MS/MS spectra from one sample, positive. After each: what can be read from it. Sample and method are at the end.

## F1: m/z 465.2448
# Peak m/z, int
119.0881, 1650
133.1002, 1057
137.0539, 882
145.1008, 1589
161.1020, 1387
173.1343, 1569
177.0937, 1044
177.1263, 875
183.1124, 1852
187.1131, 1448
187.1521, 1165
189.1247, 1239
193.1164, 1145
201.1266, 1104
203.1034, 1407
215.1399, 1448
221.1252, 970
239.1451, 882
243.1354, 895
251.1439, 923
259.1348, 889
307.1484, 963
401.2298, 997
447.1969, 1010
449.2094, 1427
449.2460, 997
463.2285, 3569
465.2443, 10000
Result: Best ion formula, uncertain: C23H38NaO8+. Observed at 3.7 min.

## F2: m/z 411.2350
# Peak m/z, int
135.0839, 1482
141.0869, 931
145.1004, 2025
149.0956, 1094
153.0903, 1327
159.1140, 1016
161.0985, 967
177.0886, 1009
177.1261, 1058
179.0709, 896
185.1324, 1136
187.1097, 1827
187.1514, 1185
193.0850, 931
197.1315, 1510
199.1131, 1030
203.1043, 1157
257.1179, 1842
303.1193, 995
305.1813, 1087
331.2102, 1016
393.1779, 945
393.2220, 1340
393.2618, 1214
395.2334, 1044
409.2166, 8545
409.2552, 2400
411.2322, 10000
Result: By mass alone: 145.1004 C11H13+. Observed at 3.7 min.

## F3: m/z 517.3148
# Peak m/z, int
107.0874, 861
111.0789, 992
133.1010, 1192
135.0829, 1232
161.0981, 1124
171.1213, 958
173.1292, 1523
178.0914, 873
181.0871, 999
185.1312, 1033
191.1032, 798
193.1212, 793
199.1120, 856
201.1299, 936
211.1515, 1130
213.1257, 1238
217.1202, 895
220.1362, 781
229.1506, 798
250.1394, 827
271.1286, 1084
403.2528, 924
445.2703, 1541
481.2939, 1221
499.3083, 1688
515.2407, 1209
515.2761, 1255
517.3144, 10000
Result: The ion is C30H45O7+. A better scan would help confirm this. Observed at 3.7 min.

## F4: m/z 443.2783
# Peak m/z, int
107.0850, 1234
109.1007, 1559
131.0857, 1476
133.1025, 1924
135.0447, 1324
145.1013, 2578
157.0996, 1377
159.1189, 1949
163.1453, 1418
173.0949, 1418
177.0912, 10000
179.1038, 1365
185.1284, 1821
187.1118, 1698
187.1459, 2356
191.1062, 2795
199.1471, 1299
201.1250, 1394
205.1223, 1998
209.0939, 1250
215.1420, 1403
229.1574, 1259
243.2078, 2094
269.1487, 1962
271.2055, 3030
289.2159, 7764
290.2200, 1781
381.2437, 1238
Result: The ion is C27H39O5+. A better scan would help confirm this. Observed at 3.8 min.
Peak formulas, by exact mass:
  381.2437 C25H33O3+
  289.2159 C19H29O2+
  271.2055 C19H27O+
  229.1574 C16H21O+
  215.1420 C15H19O+
  205.1223 C13H17O2+
  199.1471 C15H19+
  191.1062 C12H15O2+
  187.1118 C13H15O+
  177.0912 C11H13O2+
  145.1013 C11H13+
  135.0447 C8H7O2+
  131.0857 C10H11+
  109.1007 C8H13+
  107.0850 C8H11+

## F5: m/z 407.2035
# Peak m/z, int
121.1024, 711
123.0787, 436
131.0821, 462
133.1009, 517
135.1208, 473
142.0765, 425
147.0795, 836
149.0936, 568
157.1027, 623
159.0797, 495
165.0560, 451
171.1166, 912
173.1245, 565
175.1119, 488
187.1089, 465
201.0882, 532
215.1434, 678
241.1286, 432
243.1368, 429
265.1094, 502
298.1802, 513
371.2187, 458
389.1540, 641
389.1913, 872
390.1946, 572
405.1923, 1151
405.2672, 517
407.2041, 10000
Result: Best ion formula, uncertain: C20H32NaO7+. Observed at 3.7 min.

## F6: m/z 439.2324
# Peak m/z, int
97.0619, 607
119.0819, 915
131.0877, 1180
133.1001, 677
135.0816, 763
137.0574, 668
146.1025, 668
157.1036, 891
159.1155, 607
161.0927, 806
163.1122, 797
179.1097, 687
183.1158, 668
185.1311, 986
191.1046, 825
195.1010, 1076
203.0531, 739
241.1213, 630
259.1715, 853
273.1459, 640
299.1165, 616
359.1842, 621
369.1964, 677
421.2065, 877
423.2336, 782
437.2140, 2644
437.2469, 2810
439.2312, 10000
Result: Best ion formula, uncertain: C21H36NaO8+. A better scan would help confirm this. Observed at 3.7 min.

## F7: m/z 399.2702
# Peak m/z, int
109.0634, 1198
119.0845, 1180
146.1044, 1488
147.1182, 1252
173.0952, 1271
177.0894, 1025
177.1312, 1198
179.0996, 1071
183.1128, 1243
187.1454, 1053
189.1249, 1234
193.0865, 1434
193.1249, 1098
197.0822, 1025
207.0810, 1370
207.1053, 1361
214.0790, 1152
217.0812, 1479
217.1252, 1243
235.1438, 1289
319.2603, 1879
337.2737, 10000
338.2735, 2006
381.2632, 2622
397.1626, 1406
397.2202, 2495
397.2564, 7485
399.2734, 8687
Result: Best ion formula, uncertain: C20H40NaO6+. A better scan would help confirm this. Observed at 3.7 min.

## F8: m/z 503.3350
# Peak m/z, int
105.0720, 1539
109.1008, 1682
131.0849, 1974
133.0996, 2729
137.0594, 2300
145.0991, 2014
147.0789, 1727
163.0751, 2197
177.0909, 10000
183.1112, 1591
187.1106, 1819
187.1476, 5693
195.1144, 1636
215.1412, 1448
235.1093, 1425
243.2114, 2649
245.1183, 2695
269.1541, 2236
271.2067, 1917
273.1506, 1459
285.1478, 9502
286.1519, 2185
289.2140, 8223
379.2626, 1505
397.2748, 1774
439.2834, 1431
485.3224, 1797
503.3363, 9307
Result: The ion is C30H47O6+. A better scan would help confirm this. Observed at 3.8 min.
Peak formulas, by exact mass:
  503.3363 C30H47O6+ precursor
  439.2834 C28H39O4+
  397.2748 C26H37O3+
  285.1478 C18H21O3+
  271.2067 C19H27O+
  269.1541 C18H21O2+
  245.1183 C15H17O3+
  243.2114 C18H27+
  187.1476 C14H19+
  177.0909 C11H13O2+
  163.0751 C10H11O2+
  137.0594 C8H9O2+
  131.0849 C10H11+
  109.1008 C8H13+

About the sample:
Sample origin: Atta texana
Acquired on: maXis
Study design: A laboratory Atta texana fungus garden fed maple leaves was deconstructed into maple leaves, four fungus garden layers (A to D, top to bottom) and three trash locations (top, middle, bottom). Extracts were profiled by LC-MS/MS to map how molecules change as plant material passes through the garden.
Sample metadata: material: fungus garden; setting: fungus garden layer B; method: C18 reversed phase LC, maXis Q-TOF, ESI positive; extract: dichloromethane-methanol (2:1)
Data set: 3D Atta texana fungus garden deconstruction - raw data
